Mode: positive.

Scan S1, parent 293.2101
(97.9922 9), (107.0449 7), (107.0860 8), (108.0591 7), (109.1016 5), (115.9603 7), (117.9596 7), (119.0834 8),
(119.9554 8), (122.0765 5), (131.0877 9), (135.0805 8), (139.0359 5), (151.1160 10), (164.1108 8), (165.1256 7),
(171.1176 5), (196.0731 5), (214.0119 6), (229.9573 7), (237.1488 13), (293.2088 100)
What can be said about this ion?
Tentative composition C18H29O3+. Elutes at 5.4 min.

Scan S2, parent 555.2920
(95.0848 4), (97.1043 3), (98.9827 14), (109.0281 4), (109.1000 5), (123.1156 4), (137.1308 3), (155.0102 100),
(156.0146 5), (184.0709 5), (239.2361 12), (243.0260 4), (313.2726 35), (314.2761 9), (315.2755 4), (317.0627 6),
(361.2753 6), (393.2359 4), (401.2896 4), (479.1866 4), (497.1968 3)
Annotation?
Probably LPI 16:0, C25H49O12P, as [M+H-H2O]+. Elutes at 5.5 min.
Assigned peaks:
- 109.1000: C8H13+
- 155.0102: C3H8O5P+
- 239.2361: C16H31O+
- 243.0260: C6H12O8P+
- 313.2726: C19H37O3+
- 317.0627: C9H18O10P+
- 401.2896: C22H41O6+

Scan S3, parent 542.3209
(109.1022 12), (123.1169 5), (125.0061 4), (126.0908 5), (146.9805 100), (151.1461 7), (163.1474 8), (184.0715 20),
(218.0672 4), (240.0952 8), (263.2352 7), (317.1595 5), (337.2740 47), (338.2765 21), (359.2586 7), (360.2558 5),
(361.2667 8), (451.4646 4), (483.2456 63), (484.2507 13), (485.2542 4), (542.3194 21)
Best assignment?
C26H50NNaO7P+; most likely C26H50NO7P as [M+Na]+. No structure assigned. Class: Glycerophospholipids. Elutes at 5.5 min.
Assigned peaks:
- 123.1169: C9H15+
- 126.0908: C7H12NO+
- 146.9805: C2H5NaO4P+
- 163.1474: C12H19+
- 263.2352: C18H31O+
- 337.2740: C21H37O3+
- 359.2586: C23H35O3+
- 483.2456: C23H41NaO7P+ loss of C3H9N
- 542.3194: C26H50NNaO7P+ precursor

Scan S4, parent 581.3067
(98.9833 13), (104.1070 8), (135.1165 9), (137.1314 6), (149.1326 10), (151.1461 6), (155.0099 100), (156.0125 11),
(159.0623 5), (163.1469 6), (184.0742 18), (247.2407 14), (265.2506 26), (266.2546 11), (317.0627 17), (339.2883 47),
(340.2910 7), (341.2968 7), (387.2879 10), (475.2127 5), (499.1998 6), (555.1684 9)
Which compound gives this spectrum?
Tentative composition C27H50O11P+. A better scan would help confirm this. Elutes at 5.8 min.
Assigned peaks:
- 98.9833: H4O4P+
- 135.1165: C10H15+
- 137.1314: C10H17+
- 149.1326: C11H17+
- 155.0099: C3H8O5P+
- 163.1469: C12H19+
- 247.2407: C18H31+
- 265.2506: C18H33O+
- 339.2883: C21H39O3+
- 387.2879: C25H39O3+

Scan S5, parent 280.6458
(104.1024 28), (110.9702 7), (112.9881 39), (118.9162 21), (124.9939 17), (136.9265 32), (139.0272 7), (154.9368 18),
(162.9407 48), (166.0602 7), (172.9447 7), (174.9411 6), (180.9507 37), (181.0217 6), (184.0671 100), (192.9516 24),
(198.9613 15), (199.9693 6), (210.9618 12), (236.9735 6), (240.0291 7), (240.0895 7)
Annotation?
Likely inorganic or metal-containing ion. Elutes at 6.2 min.

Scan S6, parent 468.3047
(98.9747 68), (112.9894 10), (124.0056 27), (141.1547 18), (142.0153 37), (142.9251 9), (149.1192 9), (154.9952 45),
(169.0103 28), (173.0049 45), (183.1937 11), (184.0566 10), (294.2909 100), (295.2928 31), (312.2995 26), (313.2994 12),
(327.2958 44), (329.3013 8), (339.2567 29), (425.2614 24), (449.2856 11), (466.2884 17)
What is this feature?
Tentative composition C22H47NO7P+. A better scan would help confirm this. Much of the strong signal is not assigned to this ion. Elutes at 6.9 min.

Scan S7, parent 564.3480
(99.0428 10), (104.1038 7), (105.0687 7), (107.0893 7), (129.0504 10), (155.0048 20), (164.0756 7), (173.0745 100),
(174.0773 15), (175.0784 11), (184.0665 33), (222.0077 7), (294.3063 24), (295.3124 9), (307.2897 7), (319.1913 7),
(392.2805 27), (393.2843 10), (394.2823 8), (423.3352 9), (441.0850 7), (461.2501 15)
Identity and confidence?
Fragments with one fitting formula: 105.0687 C8H9+. Formula: undetermined. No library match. Elutes at 7.6 min.

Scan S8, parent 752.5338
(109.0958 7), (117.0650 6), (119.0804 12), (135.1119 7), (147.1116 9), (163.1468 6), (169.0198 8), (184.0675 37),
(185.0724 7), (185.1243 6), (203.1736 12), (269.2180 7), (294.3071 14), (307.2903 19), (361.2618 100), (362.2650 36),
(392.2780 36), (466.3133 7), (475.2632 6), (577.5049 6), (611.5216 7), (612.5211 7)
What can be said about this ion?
Fragments with one fitting formula: 163.1468 C12H19+, 147.1116 C6H15N2O2+, 135.1119 C5H15N2O2+, 119.0804 C4H11N2O2+, 117.0650 C4H9N2O2+. Formula: undetermined. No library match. Elutes at 7.6 min.

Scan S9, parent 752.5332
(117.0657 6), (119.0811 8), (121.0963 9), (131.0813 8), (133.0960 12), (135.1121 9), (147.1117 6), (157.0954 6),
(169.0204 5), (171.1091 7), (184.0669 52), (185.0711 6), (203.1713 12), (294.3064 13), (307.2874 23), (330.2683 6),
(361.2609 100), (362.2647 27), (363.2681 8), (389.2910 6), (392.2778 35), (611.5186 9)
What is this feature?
Fragments with one fitting formula: 147.1117 C6H15N2O2+, 135.1121 C5H15N2O2+, 133.0960 C5H13N2O2+, 131.0813 C5H11N2O2+, 121.0963 C4H13N2O2+, 119.0811 C4H11N2O2+. Formula: undetermined. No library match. Elutes at 7.7 min.

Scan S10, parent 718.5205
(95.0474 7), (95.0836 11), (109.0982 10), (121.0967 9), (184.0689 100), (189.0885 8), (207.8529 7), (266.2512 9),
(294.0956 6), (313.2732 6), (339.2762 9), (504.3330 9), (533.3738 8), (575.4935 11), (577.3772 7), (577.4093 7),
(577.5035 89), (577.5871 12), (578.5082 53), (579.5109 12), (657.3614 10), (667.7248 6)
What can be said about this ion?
Neutral losses: C2H8NO4P to 577.5035. Fragments with one fitting formula: 121.0967 C4H13N2O2+. Formula: undetermined. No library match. Elutes at 7.8 min.

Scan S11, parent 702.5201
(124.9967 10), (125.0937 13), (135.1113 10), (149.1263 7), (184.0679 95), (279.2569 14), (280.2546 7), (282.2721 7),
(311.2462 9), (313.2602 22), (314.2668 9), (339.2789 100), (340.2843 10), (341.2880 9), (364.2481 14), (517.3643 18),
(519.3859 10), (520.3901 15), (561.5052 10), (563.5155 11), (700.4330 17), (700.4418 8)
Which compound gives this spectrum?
Formula: undetermined. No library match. Elutes at 8.2 min.

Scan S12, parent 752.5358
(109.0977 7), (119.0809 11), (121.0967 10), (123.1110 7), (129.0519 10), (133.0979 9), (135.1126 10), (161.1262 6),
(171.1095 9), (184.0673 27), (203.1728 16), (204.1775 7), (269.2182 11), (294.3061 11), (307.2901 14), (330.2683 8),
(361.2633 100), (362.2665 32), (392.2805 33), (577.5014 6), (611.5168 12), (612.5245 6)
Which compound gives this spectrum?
Neutral losses: C2H8NO4P to 611.5168. Fragments with one fitting formula: 135.1126 C5H15N2O2+, 121.0967 C4H13N2O2+, 119.0809 C4H11N2O2+. Formula: undetermined. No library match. Elutes at 8.2 min.

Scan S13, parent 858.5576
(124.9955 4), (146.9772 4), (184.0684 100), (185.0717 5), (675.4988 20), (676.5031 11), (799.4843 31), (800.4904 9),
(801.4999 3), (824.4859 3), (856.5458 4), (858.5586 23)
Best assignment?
Tentative composition C47H82NNaO9P+. Much of the strong signal is not assigned to this ion. Elutes at 8.4 min.

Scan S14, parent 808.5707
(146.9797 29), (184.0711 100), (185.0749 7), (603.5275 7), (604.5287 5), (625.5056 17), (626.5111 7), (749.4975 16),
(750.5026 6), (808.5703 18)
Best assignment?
Tentative composition C42H83NO11P+. A better scan would help confirm this. Elutes at 8.5 min.

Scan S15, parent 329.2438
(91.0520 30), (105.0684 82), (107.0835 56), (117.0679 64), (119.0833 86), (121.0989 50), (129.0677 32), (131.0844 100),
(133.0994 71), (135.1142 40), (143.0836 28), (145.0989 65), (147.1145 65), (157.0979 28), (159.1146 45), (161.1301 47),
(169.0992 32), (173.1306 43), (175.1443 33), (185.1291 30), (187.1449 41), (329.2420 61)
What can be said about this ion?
Tentative composition C20H34NaO2+. A better scan would help confirm this. Elutes at 8.5 min.
Assigned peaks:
- 131.0844: C10H11+
- 329.2420: C20H34NaO2+ precursor

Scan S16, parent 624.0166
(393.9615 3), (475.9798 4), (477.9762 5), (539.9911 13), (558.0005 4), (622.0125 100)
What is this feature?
Likely inorganic or metal-containing ion. Elutes at 8.6 min.

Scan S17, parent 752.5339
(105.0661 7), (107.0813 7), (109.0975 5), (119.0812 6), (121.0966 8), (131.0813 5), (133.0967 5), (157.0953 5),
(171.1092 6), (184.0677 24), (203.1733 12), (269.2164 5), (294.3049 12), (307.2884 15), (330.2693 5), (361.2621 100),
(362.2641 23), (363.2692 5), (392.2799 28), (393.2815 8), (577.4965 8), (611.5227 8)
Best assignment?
Fragments with one fitting formula: 133.0967 C5H13N2O2+, 131.0813 C5H11N2O2+, 121.0966 C4H13N2O2+, 119.0812 C4H11N2O2+, 107.0813 C3H11N2O2+. Formula: undetermined. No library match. Elutes at 8.7 min.

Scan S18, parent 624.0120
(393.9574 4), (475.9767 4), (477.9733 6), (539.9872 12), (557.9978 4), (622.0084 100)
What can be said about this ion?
Likely inorganic or metal-containing ion. Elutes at 8.8 min.

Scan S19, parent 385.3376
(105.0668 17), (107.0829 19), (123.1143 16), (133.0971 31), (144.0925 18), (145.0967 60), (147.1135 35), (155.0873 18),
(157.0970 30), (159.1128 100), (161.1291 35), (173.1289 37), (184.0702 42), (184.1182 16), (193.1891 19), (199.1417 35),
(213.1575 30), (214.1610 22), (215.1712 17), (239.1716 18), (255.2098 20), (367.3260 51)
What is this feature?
Neutral losses: H2O to 367.3260. Fragments with one fitting formula: 145.0967 C6H13N2O2+. Formula: undetermined. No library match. Elutes at 9.2 min.

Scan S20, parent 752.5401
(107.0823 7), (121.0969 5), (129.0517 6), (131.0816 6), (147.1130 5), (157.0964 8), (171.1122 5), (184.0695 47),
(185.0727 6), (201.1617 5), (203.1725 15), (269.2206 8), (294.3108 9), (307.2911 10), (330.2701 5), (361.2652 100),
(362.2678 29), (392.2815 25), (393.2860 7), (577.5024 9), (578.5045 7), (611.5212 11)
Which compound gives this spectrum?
Neutral losses: C2H8NO4P to 611.5212. Fragments with one fitting formula: 121.0969 C4H13N2O2+. Formula: undetermined. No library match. Elutes at 9.3 min.

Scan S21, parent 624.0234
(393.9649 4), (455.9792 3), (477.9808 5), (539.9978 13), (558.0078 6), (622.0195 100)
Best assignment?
Likely inorganic or metal-containing ion. A better scan would help confirm this. Elutes at 9.3 min.

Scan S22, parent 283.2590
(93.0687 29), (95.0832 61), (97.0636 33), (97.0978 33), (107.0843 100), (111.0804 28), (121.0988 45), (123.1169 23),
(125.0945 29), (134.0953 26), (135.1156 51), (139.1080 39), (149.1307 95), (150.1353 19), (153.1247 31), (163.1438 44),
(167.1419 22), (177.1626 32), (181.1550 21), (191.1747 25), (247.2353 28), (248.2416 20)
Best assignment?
Formula: undetermined. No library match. Elutes at 9.4 min.

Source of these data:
Organism: Homo sapiens
Instrument: maXis
Preparation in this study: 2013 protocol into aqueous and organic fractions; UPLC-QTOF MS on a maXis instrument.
Method: organic extract, maXis
Material: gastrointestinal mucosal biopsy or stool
Data set: Human dataset
MassIVE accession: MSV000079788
